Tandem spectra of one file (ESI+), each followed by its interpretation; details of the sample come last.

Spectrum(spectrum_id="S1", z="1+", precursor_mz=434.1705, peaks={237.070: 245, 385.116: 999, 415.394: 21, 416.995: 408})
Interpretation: Tentative composition C22H26F2N3O2S+. This scan alone may not settle the call. Elutes at 598 s.

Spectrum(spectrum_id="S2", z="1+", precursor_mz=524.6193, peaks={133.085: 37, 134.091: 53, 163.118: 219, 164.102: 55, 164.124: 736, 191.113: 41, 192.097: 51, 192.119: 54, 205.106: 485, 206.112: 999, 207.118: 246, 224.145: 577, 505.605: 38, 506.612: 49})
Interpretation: Reads as inorganic or metal-containing ion. This scan alone may not settle the call. Confidence 0.78. Elutes at 701 s.

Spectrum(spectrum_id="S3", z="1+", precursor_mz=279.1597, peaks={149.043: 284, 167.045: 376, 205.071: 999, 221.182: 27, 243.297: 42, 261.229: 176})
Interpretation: Composition C16H23O4+; not identified further. This scan alone may not settle the call. Much of the strong signal is not assigned to this ion. Elutes at 698 s.

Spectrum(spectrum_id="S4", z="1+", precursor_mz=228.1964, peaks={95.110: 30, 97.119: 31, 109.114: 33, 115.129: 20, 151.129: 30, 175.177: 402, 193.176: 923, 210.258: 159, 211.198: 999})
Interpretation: Tentative composition C13H26NO2+. Much of the strong signal is not assigned to this ion. Elutes at 613 s.

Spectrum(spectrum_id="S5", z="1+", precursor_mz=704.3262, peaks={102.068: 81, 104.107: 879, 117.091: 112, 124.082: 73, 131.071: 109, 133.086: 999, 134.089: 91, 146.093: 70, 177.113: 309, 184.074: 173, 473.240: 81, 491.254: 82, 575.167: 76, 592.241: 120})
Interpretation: Candidate ion formulas, none certain: C38H44F2N5O6+ 0.84. The first would be C38H43F2N5O6 as [M+H]+. Under C38H44F2N5O6+: peaks explained: 146.093 C5H12N3O2+, 131.071 C6H11O3+, 117.091 C6H13O2+, 104.107 C5H14NO+. Elutes at 593 s.

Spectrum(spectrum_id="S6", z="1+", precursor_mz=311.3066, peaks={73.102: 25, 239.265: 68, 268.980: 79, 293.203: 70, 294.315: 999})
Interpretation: Composition C19H39N2O+; not identified further. This scan alone may not settle the call. Much of the strong signal is not assigned to this ion. Elutes at 709 s.

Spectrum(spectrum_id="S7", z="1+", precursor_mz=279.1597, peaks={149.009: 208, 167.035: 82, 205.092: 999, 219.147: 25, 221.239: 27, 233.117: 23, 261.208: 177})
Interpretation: Composition C16H23O4+; not identified further. This scan alone may not settle the call. Much of the strong signal is not assigned to this ion. Elutes at 778 s.

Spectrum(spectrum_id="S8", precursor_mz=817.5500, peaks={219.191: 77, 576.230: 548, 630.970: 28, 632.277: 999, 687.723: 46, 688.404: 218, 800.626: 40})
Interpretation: Tentative composition C48H73N4O7+. This scan alone may not settle the call. Much of the strong signal is not assigned to this ion. Elutes at 718 s.

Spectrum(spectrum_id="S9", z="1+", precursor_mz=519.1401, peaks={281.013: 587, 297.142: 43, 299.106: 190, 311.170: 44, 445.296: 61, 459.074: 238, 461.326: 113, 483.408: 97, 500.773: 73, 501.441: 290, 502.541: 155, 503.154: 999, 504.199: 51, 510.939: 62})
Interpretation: Reads as siloxane background ion. This scan alone may not settle the call. Confidence 0.93. Elutes at 668 s.

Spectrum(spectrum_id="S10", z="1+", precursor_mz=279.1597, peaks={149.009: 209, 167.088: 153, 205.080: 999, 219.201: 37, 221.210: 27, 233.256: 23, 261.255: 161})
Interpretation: Composition C16H23O4+; not identified further. This scan alone may not settle the call. Much of the strong signal is not assigned to this ion. Elutes at 721 s.

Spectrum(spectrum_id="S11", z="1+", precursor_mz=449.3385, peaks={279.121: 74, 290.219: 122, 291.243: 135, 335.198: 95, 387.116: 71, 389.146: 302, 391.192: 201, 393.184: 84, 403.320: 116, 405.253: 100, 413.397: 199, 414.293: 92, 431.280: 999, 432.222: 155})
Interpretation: Tentative composition C26H45N2O4+. This scan alone may not settle the call. Elutes at 682 s.

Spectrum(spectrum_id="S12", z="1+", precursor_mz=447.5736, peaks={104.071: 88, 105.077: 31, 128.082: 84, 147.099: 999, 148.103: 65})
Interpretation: Fragments with one fitting formula: 128.082 C5H10N3O+, 104.071 C4H10NO2+. Elutes at 696 s.

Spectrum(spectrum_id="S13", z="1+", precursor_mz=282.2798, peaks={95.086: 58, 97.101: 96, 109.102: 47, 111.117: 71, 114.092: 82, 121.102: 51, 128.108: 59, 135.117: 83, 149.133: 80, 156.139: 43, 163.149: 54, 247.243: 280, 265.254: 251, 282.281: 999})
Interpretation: A weak lead: FA 18:1 amide, C18H35NO, [M+H]+. Confidence 0.61. Elutes at 589 s.
Peak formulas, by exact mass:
95.086 C7H11+
97.101 C7H13+
109.102 C8H13+
111.117 C8H15+
114.092 C6H12NO+
121.102 C9H13+
128.108 C7H14NO+
135.117 C10H15+
149.133 C11H17+
156.139 C9H18NO+
247.243 C18H31+
265.254 C18H33O+
282.281 precursor

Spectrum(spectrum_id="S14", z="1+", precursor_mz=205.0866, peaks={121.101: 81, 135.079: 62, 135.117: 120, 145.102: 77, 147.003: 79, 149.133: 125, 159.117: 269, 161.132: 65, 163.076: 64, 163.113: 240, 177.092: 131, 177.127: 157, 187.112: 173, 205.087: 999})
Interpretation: Tentative composition C12H13O3+. This scan alone may not settle the call. Elutes at 626 s.

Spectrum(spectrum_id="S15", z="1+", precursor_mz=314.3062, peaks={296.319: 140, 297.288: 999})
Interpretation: Tentative composition C19H40NO2+. Much of the strong signal is not assigned to this ion. Elutes at 584 s.

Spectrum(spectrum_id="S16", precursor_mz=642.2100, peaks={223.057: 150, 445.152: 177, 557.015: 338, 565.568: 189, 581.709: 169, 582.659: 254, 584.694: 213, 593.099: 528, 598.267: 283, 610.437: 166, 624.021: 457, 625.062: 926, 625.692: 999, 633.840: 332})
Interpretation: Reads as siloxane background ion. This scan alone may not settle the call. Confidence 0.83. Elutes at 790 s.

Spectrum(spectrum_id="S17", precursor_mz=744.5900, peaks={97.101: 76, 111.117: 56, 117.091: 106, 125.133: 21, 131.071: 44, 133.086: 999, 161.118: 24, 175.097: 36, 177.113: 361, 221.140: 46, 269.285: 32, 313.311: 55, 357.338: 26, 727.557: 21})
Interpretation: Candidate ion formulas, none certain: C42H83NO7P+ 0.70; C44H78N3O6+ 0.10. The first would be C42H82NO7P as [M+H]+. Under C42H83NO7P+: fragment formulas: 313.311 C20H41O2+, 131.071 C6H11O3+, 117.091 C6H13O2+, 111.117 C8H15+, 97.101 C7H13+. Elutes at 584 s.

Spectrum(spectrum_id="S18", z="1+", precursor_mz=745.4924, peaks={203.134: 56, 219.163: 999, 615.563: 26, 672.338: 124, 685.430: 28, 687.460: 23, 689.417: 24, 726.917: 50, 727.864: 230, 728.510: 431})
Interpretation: Ion C44H65N4O6+, likely [M+NH4]+ of C44H61N3O6; structure open. Another ion of the same compound would help confirm this. Confidence 0.72. Elutes at 662 s.
Peak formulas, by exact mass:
219.163 C14H21NO+•

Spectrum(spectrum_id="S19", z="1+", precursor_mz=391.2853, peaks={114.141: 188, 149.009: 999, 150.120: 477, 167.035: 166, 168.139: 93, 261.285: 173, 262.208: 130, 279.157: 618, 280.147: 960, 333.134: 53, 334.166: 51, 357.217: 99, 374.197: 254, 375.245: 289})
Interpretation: Tentative composition C24H39O4+. Much of the strong signal is not assigned to this ion. Elutes at 768 s.

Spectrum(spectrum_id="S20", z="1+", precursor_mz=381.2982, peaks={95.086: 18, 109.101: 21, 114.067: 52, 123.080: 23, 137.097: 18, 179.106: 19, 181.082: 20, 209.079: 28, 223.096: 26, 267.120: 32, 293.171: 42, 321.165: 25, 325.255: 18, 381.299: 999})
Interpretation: Composition C21H42NaO4+; not identified further. Another ion of the same compound would help confirm this. Elutes at 705 s.

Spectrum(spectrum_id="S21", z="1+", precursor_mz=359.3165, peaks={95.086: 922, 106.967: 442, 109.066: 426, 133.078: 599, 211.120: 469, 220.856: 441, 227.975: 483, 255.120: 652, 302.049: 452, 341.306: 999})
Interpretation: Composition C21H43O4+; not identified further. Elutes at 695 s.

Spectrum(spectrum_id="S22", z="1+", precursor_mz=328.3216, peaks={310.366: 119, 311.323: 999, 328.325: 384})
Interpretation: Composition C20H42NO2+; not identified further. Much of the strong signal is not assigned to this ion. Elutes at 642 s.

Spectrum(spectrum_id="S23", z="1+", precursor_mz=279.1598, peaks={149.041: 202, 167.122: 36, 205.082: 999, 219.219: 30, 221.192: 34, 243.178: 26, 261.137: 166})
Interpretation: Composition C16H23O4+; not identified further. This scan alone may not settle the call. Much of the strong signal is not assigned to this ion. Elutes at 605 s.

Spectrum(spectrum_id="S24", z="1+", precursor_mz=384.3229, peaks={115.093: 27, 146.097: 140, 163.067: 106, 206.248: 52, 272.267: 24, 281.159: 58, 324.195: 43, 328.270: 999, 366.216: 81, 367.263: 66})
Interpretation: Composition C21H42N3O3+; not identified further. This scan alone may not settle the call. Elutes at 600 s.

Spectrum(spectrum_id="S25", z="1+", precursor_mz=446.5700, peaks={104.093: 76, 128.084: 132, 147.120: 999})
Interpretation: Reads as siloxane background ion. This scan alone may not settle the call. Confidence 0.93. Elutes at 697 s.

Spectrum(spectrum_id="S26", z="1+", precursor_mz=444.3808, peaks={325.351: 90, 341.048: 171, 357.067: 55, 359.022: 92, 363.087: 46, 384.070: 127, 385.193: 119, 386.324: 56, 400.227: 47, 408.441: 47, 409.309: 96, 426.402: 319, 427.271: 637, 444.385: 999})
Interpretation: Reads as siloxane background ion. This scan alone may not settle the call. Confidence 0.93. Elutes at 608 s.

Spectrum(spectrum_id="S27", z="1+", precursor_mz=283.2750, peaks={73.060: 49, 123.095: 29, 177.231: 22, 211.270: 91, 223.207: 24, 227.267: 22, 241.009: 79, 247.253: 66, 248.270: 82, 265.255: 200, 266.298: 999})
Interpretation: Tentative composition C17H35N2O+. This scan alone may not settle the call. Elutes at 581 s.

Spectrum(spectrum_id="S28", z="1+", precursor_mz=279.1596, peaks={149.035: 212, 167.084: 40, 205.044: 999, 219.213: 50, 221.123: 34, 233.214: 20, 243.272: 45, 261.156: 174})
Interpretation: Composition C16H23O4+; not identified further. This scan alone may not settle the call. Much of the strong signal is not assigned to this ion. Elutes at 646 s.

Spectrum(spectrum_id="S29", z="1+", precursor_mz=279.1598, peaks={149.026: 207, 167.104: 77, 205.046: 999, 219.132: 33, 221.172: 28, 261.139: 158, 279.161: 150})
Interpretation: Composition C16H23O4+; not identified further. This scan alone may not settle the call. Much of the strong signal is not assigned to this ion. Elutes at 755 s.

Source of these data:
Acquired on: LTQ Velos ETD
Run type: pooled QC
Method: LC-MS/MS lipidomics, positive mode
Data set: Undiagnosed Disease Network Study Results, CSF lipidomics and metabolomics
